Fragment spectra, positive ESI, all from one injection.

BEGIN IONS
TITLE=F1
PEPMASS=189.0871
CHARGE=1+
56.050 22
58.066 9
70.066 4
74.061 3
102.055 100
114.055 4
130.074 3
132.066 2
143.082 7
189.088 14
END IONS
Tentatively 2-[3-(carboxymethyl)imidazolidin-1-yl]acetic acid, O=C(O)CN1CCN(CC(=O)O)C1 (C7H12N2O4, [M+H]+). Class: Carboxylic acids and derivatives. Confidence 0.63. It comes off at 42 s.
Peak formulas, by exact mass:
189.088 = C7H13N2O4+ (precursor)
143.082 = C6H11N2O2+ loss of CH2O2
102.055 = C4H8NO2+ loss of C3H5NO2
58.066 = C3H8N+ loss of C4H5NO4
56.050 = C3H6N+ loss of C4H7NO4
Possible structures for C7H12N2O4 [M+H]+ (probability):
2-[3-(carboxymethyl)imidazolidin-1-yl]acetic acid, O=C(O)CN1CCN(CC(=O)O)C1 (0.63)
other (0.37)

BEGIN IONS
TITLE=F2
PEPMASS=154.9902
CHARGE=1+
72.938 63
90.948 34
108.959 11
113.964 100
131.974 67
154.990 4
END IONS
Likely inorganic or metal-containing ion. Confidence 0.80. It comes off at 44 s.

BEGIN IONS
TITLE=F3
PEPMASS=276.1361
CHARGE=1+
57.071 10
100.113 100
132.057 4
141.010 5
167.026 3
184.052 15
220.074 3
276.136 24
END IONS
Formula candidates: C12H23NO4P+ (70% of fragment height). Under C12H23NO4P+: fragment formulas: 100.113 C6H14N+, 57.071 C4H9+. It comes off at 45 s.

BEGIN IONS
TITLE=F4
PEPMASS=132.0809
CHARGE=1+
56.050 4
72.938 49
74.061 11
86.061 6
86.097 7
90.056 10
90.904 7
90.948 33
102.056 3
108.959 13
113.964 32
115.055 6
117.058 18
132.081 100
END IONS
Composition C9H10N+; not identified further. It comes off at 51 s.

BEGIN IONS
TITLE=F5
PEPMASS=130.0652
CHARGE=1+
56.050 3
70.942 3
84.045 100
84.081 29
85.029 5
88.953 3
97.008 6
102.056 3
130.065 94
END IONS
Best ion formula, uncertain: C9H8N+. Much of the strong signal is not assigned to this ion. It comes off at 52 s.

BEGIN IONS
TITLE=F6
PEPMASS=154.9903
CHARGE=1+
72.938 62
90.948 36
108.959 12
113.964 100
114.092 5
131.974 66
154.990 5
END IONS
Likely inorganic or metal-containing ion. Confidence 0.80. It comes off at 65 s.

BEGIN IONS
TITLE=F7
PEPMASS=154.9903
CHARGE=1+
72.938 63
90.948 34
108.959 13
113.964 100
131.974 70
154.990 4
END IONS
Likely inorganic or metal-containing ion. Confidence 0.80. It comes off at 87 s.

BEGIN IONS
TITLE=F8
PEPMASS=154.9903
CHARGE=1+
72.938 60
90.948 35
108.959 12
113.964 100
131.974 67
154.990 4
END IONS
Likely inorganic or metal-containing ion. Confidence 0.80. It comes off at 107 s.

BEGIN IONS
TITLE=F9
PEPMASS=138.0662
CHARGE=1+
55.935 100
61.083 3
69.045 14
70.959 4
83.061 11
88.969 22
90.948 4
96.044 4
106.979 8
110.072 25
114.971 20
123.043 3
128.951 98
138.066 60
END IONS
Best ion formula, uncertain: C6H8N3O+. This spectrum alone may not be enough to confirm it. Much of the strong signal is not assigned to this ion. It comes off at 113 s.

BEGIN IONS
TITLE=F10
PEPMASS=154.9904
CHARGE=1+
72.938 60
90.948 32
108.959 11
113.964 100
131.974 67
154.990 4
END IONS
Likely inorganic or metal-containing ion. Confidence 0.80. It comes off at 128 s.

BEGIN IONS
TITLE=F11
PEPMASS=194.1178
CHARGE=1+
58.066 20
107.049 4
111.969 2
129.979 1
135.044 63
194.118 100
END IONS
Tentatively (4-carboxyphenyl)methyl-trimethylazanium, C[N+](C)(C)Cc1ccc(C(=O)O)cc1 (C11H16NO2, [M]+). Confidence 0.58. It comes off at 128 s.
Peak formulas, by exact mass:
194.118 = C11H16NO2+ (precursor)
135.044 = C8H7O2+ loss of C3H9N
107.049 = C7H7O+ loss of C4H9NO
58.066 = C3H8N+ loss of C8H8O2
Possible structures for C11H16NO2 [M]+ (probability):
(4-carboxyphenyl)methyl-trimethylazanium, C[N+](C)(C)Cc1ccc(C(=O)O)cc1 (0.58)
(3-carboxyphenyl)methyl-trimethylazanium, C[N+](C)(C)Cc1cccc(C(=O)O)c1 (0.06)
other (0.36)

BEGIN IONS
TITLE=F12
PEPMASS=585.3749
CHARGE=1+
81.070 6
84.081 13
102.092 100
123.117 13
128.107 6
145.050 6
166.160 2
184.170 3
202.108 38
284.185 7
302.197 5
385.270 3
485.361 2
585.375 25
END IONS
Best ion formula, uncertain: C30H53N2O9+. Confidence 0.69. It comes off at 140 s.
Peak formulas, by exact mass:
585.375 = C30H53N2O9+ (precursor)
302.197 = C15H28NO5+
202.108 = C9H16NO4+
145.050 = C6H9O4+
128.107 = C7H14NO+
123.117 = C9H15+
102.092 = C5H12NO+
84.081 = C5H10N+
81.070 = C6H9+
Possible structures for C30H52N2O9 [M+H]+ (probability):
CC1(C)CC(OC(=O)CCC(=O)OC2CC(C)(C)N(CCOC(=O)CCC(=O)O)C(C)(C)C2)CC(C)(C)N1CCO (in silico) (0.10)
other (0.90)

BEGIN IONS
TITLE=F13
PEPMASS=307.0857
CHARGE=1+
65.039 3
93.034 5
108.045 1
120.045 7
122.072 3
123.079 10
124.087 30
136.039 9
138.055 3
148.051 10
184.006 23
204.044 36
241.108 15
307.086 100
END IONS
Likely Cc1cc(C)nc(NS(=O)(=O)c2ccc(NC=O)cc2)n1 (C13H14N4O3S, [M+H]+). Confidence 0.73. It comes off at 144 s.
Peak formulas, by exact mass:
307.086 = C13H15N4O3S+ (precursor)
241.108 = C13H13N4O+ loss of H2O2S
204.044 = C6H10N3O3S+ loss of C7H5N
184.006 = C7H6NO3S+ loss of C6H9N3
148.051 = C7H6N3O+ loss of C6H9NO2S
138.055 = C7H8NO2+ loss of C6H7N3OS
136.039 = C7H6NO2+ loss of C6H9N3OS
124.087 = C6H10N3+ loss of C7H5NO3S
123.079 = C6H9N3+•
122.072 = C6H8N3+ loss of C7H7NO3S
120.045 = C7H6NO+ loss of C6H9N3O2S
108.045 = C6H6NO+ loss of C7H9N3O2S
93.034 = C6H5O+
65.039 = C5H5+
Possible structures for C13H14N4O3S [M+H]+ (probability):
Cc1cc(C)nc(NS(=O)(=O)c2ccc(NC=O)cc2)n1 (0.73)
other (0.27)

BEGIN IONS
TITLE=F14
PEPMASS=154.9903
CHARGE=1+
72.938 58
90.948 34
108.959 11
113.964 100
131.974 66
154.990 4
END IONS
Likely inorganic or metal-containing ion. Confidence 0.80. It comes off at 153 s.

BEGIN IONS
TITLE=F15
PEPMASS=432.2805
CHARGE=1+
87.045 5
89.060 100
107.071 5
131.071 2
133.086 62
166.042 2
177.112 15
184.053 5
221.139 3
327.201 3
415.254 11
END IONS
Likely Nonaethylene glycol, OCCOCCOCCOCCOCCOCCOCCOCCOCCO (C18H38O10, [M+NH4]+). Confidence 0.88. It comes off at 159 s.
Peak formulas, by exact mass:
415.254 = C18H39O10+ loss of NH3
177.112 = C8H17O4+
133.086 = C6H13O3+
107.071 = C4H11O3+
89.060 = C4H9O2+
87.045 = C4H7O2+
Possible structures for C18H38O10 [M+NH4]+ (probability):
Nonaethylene glycol, OCCOCCOCCOCCOCCOCCOCCOCCOCCO (0.88)
other (0.12)

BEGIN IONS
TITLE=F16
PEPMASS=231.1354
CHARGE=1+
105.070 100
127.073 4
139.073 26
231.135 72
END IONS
Tentatively 2-N-[(2-methylphenyl)methyl]-1,3,5-triazine-2,4,6-triamine, Cc1ccccc1CNc1nc(N)nc(N)n1 (C11H14N6, [M+H]+). Confidence 0.51. It comes off at 160 s.
Possible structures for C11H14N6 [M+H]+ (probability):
2-N-[(2-methylphenyl)methyl]-1,3,5-triazine-2,4,6-triamine, Cc1ccccc1CNc1nc(N)nc(N)n1 (0.51)
2-N-[(4-methylphenyl)methyl]-1,3,5-triazine-2,4,6-triamine, Cc1ccc(CNc2nc(N)nc(N)n2)cc1 (0.04)
other (0.45)

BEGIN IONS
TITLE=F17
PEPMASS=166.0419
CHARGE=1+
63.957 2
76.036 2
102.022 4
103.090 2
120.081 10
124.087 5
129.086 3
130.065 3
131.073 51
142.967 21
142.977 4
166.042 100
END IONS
Best ion formula, uncertain: C9H9ClN+. Possibly formed in the source. Confidence 0.88. It comes off at 167 s.
Peak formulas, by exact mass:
166.042 = C9H9ClN+ (precursor)
131.073 = C9H9N+•
130.065 = C9H8N+ loss of HCl

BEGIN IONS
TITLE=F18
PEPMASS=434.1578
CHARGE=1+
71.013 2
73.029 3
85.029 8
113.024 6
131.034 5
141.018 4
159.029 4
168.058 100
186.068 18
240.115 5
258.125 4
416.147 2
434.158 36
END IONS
Best ion formula, uncertain: C19H29ClNO8+. Confidence 0.70. It comes off at 168 s.
Peak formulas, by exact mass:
434.158 = C19H29ClNO8+ (precursor)
240.115 = C13H19ClNO+ loss of C6H10O7
186.068 = C9H13ClNO+
168.058 = C9H11ClN+
159.029 = C6H7O5+
131.034 = C5H7O4+
113.024 = C5H5O3+
85.029 = C4H5O2+

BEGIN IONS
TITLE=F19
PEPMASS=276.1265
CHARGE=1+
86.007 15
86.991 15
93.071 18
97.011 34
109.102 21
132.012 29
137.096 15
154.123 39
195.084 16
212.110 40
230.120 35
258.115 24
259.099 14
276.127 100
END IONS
Tentatively 2-(7-carboxyheptyl)-1,3-thiazolidine-4-carboxylic acid, O=C(O)CCCCCCCC1NC(C(=O)O)CS1 (C12H21NO4S, [M+H]+). Confidence 0.68. It comes off at 170 s.
Peak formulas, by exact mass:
276.127 = C12H22NO4S+ (precursor)
212.110 = C11H18NOS+ loss of CH2O2 + H2O
195.084 = C11H15OS+ loss of CH7NO3
154.123 = C9H16NO+ loss of C3H6O3S
137.096 = C9H13O+ loss of C3H9NO3S
132.012 = C4H6NO2S+ loss of C8H16O2
109.102 = C8H13+ loss of C4H9NO4S
97.011 = C5H5S+ loss of C7H17NO4
93.071 = C7H9+ loss of C5H13NO4S
86.991 = C3H3OS+ loss of C9H19NO3
86.007 = C3H4NS+ loss of C9H18O4
Possible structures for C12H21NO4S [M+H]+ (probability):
2-(7-carboxyheptyl)-1,3-thiazolidine-4-carboxylic acid, O=C(O)CCCCCCCC1NC(C(=O)O)CS1 (0.68)
other (0.32)

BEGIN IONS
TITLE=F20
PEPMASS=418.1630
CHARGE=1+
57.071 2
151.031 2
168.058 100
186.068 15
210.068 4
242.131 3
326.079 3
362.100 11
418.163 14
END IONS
[M+H]+ of C19H28ClNO7; probably CC(NC(C)(C)C)C(OC1OC(C(=O)O)C(O)C(O)C1O)c1cccc(Cl)c1 or a near isomer. Confidence 0.73. It comes off at 173 s.
Peak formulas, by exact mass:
418.163 = C19H29ClNO7+ (precursor)
362.100 = C15H21ClNO7+ loss of C4H8
210.068 = C11H13ClNO+
186.068 = C9H13ClNO+
168.058 = C9H11ClN+
Possible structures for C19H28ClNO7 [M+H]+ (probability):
CC(NC(C)(C)C)C(OC1OC(C(=O)O)C(O)C(O)C1O)c1cccc(Cl)c1 (0.73)
CC(C(O)c1cccc(Cl)c1)N(C1OC(C(=O)O)C(O)C(O)C1O)C(C)(C)C (0.05)
other (0.22)

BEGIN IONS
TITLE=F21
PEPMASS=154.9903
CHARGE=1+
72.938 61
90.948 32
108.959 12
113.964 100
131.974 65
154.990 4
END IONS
Likely inorganic or metal-containing ion. Confidence 0.80. It comes off at 174 s.

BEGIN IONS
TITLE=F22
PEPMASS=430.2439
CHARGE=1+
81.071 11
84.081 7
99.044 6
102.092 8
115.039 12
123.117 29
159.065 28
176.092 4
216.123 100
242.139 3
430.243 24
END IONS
Likely COC(=O)CCC(=O)OCCN1C(C)(C)CC(OC(=O)CCC(=O)OC)CC1(C)C (C21H35NO8, [M+H]+). Confidence 0.78. It comes off at 187 s.
Peak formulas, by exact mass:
430.243 = C21H36NO8+ (precursor)
216.123 = C10H18NO4+
176.092 = C7H14NO4+
159.065 = C7H11O4+
123.117 = C9H15+
115.039 = C5H7O3+
102.092 = C5H12NO+
99.044 = C5H7O2+
84.081 = C5H10N+ tetrahydropyridinium (piperidine type)
81.071 = C6H9+
Possible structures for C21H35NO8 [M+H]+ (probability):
COC(=O)CCC(=O)OCCN1C(C)(C)CC(OC(=O)CCC(=O)OC)CC1(C)C (0.78)
other (0.22)

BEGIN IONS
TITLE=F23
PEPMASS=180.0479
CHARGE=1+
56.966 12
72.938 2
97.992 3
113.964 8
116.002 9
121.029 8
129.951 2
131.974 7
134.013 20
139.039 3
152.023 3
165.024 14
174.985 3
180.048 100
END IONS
Composition C9H10NOS+; not identified further. Another ion of the same compound would help confirm this. It comes off at 190 s.

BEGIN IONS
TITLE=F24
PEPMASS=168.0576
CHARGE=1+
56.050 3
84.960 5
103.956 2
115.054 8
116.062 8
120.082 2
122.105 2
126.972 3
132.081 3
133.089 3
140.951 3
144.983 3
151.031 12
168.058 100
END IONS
Best ion formula, uncertain: C9H11ClN+. This spectrum alone may not be enough to confirm it. It comes off at 194 s.

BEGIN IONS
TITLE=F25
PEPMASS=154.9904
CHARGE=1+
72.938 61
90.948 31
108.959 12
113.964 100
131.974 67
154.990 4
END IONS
Likely inorganic or metal-containing ion. Confidence 0.80. It comes off at 195 s.

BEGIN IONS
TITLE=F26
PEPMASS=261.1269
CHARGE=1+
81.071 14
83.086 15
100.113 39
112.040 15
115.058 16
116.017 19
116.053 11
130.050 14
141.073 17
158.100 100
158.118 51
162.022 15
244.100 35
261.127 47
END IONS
Tentatively 2-[(2-pentyl-1,3-thiazolidine-4-carbonyl)amino]acetic acid, CCCCCC1NC(C(=O)NCC(=O)O)CS1 or a related isomer (C11H20N2O3S, [M+H]+). Class: Carboxylic acids and derivatives. Confidence 0.66. It comes off at 195 s.
Peak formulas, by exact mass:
261.127 = C11H21N2O3S+ (precursor)
244.100 = C11H18NO3S+ loss of NH3
162.022 = C5H8NO3S+ loss of C6H13N
158.118 = C8H16NO2+ loss of C3H5NOS
158.100 = C8H16NS+ loss of C3H5NO3
141.073 = C8H13S+ loss of C3H8N2O3
130.050 = C5H8NO3+ loss of C6H13NS
116.053 = C5H10NS+ loss of C6H11NO3
116.017 = C4H6NOS+ loss of C7H15NO2
115.058 = C6H11S+ loss of C5H10N2O3
112.040 = C5H6NO2+ loss of C6H15NOS
100.113 = C6H14N+ loss of C5H7NO3S
83.086 = C6H11+ loss of C5H10N2O3S
81.071 = C6H9+ loss of C5H12N2O3S
Possible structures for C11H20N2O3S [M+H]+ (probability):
2-[(2-pentyl-1,3-thiazolidine-4-carbonyl)amino]acetic acid, CCCCCC1NC(C(=O)NCC(=O)O)CS1 (0.66)
other (0.34)

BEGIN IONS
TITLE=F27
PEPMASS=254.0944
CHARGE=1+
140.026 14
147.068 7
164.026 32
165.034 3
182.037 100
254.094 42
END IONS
Best ion formula, uncertain: C13H17ClNO2+. Confidence 0.70. It comes off at 213 s.
Peak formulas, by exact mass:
254.094 = C13H17ClNO2+ (precursor)
182.037 = C9H9ClNO+ loss of C4H8O
164.026 = C9H7ClN+ loss of C4H10O2
140.026 = C7H7ClN+ loss of C6H10O2

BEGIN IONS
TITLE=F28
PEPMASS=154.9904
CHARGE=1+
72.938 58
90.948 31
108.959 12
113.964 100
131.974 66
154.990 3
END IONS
Likely inorganic or metal-containing ion. Confidence 0.80. It comes off at 216 s.

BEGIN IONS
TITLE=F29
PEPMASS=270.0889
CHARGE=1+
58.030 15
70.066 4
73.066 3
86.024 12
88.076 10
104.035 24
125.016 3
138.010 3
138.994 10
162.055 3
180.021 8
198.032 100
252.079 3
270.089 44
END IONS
Best ion formula, uncertain: C13H17ClNO3+. Confidence 0.66. It comes off at 220 s.
Peak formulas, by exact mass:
270.089 = C13H17ClNO3+ (precursor)
198.032 = C9H9ClNO2+ loss of C4H8O
180.021 = C9H7ClNO+ loss of C4H10O2
138.994 = C7H4ClO+ loss of C6H13NO2
104.035 = C3H6NO3+ loss of C10H11Cl
88.076 = C4H10NO+ loss of C9H7ClO2
86.024 = C3H4NO2+ loss of C10H13ClO
70.066 = C4H8N+
58.030 = C2H4NO+

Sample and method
Sample origin: Homo sapiens
Instrument: Q Exactive
Study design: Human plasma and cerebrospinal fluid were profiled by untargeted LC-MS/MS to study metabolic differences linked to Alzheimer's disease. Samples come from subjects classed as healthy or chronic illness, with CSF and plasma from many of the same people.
Extract: methanol-water (4:1)
Method: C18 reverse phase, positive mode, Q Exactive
Clinical group: healthy
Material: blood plasma
Project: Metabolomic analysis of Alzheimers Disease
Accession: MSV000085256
